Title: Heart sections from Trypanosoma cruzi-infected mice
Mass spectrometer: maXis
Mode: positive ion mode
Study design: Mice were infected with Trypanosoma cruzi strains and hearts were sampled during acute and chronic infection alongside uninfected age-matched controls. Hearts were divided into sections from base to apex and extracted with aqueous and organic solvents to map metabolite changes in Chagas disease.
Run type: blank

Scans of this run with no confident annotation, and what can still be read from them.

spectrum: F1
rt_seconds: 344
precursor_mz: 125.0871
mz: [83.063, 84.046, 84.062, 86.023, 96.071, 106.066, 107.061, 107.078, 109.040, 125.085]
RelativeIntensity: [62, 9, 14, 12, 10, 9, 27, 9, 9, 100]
No formula scored well. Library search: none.

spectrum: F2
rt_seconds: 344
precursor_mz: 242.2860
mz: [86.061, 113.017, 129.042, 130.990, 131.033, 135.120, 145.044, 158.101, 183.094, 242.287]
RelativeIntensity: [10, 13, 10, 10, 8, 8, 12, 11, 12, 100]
Tentative composition C16H36N+. This scan alone may not settle the call.

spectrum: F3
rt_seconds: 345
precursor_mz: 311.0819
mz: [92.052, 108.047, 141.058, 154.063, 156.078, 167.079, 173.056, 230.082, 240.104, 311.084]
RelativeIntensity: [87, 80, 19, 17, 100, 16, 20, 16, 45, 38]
Tentatively Sulfadimethoxine, COc1cc(NS(=O)(=O)c2ccc(N)cc2)nc(OC)n1 (C12H14N4O4S, [M+H]+). Class: Benzene and substituted derivatives. Estimated probability 0.67.
Chance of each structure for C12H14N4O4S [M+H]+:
Sulfadimethoxine, COc1cc(NS(=O)(=O)c2ccc(N)cc2)nc(OC)n1 (0.67)
sulphamoprine, COc1cc(OC)nc(NS(=O)(=O)c2ccc(N)cc2)n1 (0.16)
Sulfadoxine, COc1ncnc(NS(=O)(=O)c2ccc(N)cc2)c1OC (0.12)
something else (0.05)
Fragment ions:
92.052 = C3H10NS+
108.047 = C3H10NOS+
156.078 = C6H10N3O2+ loss of C6H5NO2S
173.056 = C6H9N2O4+ loss of C6H6N2S
311.084 = precursor

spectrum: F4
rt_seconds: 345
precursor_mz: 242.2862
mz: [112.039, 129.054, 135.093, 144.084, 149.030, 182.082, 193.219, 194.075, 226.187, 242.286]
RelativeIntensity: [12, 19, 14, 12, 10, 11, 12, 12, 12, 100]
Tentative composition C16H36N+. This scan alone may not settle the call.

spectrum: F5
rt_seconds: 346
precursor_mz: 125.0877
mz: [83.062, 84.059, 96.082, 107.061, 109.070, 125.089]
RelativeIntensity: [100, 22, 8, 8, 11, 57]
No formula scored well. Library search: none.

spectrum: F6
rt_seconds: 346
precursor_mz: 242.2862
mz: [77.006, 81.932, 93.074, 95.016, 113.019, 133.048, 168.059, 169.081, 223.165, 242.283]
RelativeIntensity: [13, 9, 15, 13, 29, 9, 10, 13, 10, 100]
Tentative composition C16H36N+. This scan alone may not settle the call.

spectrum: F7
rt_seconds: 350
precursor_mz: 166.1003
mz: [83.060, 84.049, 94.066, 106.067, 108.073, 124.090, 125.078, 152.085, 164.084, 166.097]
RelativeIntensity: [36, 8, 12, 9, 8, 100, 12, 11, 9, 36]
Precursor loses C2H2O to 124.090. By mass alone: 94.066 C6H8N+. No formula scored well. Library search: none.

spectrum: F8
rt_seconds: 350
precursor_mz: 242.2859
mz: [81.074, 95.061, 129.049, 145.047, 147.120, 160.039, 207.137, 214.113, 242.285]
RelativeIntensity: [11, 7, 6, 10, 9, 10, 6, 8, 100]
Tentative composition C16H36N+. This scan alone may not settle the call.

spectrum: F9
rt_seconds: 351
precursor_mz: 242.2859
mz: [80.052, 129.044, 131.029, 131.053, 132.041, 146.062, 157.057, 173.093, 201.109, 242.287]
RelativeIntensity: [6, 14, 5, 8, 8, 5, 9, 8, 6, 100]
Tentative composition C16H36N+. This scan alone may not settle the call.

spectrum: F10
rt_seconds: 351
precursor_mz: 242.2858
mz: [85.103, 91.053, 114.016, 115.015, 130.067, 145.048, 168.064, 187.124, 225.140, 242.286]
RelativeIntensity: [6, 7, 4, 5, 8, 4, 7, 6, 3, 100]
Tentative composition C16H36N+. This scan alone may not settle the call.

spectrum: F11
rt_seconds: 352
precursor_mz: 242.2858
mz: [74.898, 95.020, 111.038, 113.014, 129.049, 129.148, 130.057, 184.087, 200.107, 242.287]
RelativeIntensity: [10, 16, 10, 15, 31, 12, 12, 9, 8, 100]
Tentative composition C16H36N+. This scan alone may not settle the call.

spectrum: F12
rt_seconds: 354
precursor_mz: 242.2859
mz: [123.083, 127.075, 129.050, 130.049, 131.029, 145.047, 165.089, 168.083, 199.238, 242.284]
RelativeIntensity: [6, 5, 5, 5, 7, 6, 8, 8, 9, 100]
Tentative composition C16H36N+. This scan alone may not settle the call.

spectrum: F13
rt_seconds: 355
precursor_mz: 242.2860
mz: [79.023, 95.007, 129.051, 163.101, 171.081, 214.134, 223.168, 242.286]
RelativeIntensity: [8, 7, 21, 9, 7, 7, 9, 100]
Tentative composition C16H36N+. This scan alone may not settle the call.

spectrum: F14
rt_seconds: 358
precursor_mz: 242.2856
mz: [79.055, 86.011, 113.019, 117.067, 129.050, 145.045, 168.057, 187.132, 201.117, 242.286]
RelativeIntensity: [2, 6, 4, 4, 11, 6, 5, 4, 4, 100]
Tentative composition C16H36N+. This scan alone may not settle the call.

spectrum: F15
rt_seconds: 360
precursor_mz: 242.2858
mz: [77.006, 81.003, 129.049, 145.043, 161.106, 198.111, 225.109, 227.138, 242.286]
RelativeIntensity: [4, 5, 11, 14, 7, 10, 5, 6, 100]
Tentative composition C16H36N+. This scan alone may not settle the call.

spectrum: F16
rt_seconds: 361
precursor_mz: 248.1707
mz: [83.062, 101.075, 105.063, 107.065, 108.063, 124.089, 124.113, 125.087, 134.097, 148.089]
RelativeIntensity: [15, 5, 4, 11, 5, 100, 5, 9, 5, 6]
Tentative composition C12H19N6+. What was isolated is the M+1 isotope of that ion.

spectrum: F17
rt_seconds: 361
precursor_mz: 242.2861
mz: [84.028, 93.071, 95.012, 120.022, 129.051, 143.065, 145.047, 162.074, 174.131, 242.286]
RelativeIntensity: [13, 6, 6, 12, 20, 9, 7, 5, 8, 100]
Tentative composition C16H36N+. This scan alone may not settle the call.

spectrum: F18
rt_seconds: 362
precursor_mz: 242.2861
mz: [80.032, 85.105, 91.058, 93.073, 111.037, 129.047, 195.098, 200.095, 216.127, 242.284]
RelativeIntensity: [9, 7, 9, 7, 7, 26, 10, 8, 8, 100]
Tentative composition C16H36N+. This scan alone may not settle the call.

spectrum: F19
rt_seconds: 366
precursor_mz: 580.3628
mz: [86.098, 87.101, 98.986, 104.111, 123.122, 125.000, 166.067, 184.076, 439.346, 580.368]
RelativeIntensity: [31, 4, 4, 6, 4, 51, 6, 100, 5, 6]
C28H55NO9P+; most likely C28H54NO9P as [M+H]+. No structure assigned. Class: Glycerophospholipids. Estimated probability 0.84.
Fragment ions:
86.098 = C5H12N+
125.000 = C2H6O4P+
184.076 = C12H10NO+
439.346 = C26H47O5+ loss of C2H8NO4P
580.368 = precursor

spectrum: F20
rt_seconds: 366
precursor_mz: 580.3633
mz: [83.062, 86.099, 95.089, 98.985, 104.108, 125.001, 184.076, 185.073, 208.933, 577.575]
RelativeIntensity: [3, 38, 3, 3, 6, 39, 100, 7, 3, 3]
C28H55NO9P+; most likely C28H54NO9P as [M+H]+. No structure assigned. Class: Glycerophospholipids. Estimated probability 0.90.
Fragment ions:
104.108 = C5H14NO+
125.001 = C2H6O4P+
184.076 = C12H10NO+

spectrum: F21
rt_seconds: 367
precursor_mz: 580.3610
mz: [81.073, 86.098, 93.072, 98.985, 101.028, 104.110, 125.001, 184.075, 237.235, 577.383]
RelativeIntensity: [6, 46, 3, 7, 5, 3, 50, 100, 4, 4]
C28H55NO9P+; most likely C28H54NO9P as [M+H]+. No structure assigned. Class: Glycerophospholipids. Estimated probability 0.90.
Fragment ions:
86.098 = C5H12N+
98.985 = H4O4P+
125.001 = C2H6O4P+

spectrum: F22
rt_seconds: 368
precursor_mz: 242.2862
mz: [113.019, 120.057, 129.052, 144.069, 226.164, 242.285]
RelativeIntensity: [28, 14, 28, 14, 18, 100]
Tentative composition C16H36N+. This scan alone may not settle the call.

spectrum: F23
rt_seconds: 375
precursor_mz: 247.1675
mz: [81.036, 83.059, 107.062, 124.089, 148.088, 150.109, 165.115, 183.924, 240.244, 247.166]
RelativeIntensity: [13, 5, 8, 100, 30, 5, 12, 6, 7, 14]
Ion formula C12H19N6+; adduct and structure open. This scan alone may not settle the call. Much of the strong signal is not assigned to this ion.

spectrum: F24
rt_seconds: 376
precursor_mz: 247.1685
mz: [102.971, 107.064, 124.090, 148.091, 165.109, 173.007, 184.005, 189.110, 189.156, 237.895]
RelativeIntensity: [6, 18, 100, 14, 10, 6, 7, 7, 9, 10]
Ion formula C12H19N6+; adduct and structure open. This scan alone may not settle the call. Much of the strong signal is not assigned to this ion.

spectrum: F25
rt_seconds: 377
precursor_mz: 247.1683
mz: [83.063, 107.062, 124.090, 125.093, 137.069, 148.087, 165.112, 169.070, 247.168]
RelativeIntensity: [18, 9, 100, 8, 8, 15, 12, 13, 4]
Tentative composition C12H19N6+. This scan alone may not settle the call. Much of the strong signal is not assigned to this ion.

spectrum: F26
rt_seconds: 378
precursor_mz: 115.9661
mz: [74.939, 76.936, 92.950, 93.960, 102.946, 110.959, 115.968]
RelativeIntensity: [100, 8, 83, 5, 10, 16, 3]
Reads as inorganic or metal-containing ion. Estimated probability 0.80.

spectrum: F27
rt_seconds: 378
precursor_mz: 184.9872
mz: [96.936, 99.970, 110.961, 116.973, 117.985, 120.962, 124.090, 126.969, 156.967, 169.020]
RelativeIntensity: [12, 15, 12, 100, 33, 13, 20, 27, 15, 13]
Reads as inorganic or metal-containing ion. This scan alone may not settle the call. Estimated probability 0.78.

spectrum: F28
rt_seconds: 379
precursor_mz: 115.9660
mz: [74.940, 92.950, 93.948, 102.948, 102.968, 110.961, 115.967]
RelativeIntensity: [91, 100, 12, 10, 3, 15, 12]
Reads as inorganic or metal-containing ion. Estimated probability 0.80.

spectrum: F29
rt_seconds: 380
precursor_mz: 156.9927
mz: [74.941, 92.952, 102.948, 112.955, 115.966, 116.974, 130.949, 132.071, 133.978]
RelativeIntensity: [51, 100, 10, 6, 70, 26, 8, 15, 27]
Reads as inorganic or metal-containing ion. Estimated probability 0.80.

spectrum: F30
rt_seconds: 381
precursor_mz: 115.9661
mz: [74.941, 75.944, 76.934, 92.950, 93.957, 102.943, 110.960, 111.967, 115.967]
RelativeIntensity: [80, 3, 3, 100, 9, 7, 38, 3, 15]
Reads as inorganic or metal-containing ion. Estimated probability 0.80.
